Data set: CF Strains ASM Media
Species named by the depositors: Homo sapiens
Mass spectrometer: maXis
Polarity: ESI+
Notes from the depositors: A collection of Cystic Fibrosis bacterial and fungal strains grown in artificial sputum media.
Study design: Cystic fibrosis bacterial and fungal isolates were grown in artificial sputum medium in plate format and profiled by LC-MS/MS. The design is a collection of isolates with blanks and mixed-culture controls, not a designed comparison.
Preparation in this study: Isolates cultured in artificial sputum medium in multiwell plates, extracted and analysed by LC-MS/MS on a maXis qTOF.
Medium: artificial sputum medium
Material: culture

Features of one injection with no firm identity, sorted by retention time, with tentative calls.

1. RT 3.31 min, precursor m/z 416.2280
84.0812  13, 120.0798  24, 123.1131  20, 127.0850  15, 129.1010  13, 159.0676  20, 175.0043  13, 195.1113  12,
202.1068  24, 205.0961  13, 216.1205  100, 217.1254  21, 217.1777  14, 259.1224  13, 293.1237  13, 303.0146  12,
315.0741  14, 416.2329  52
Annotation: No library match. No formula scored well. Low-mass fragments fit 84.0812 C5H10N+.

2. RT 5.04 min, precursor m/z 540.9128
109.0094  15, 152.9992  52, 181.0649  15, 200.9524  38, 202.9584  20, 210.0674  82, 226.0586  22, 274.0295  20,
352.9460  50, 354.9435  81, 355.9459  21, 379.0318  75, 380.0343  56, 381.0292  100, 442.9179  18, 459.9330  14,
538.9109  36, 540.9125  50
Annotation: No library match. No formula scored well.

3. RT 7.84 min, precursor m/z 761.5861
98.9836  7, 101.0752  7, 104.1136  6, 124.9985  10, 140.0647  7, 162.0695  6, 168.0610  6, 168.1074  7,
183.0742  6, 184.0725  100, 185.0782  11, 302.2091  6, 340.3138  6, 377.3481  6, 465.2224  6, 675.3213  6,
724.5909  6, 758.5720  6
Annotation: Tentatively the lipid PC 34:1 (C42H82NO8P, [M+H]+). The selected precursor is its M+1 isotope peak. Estimated probability 0.55.
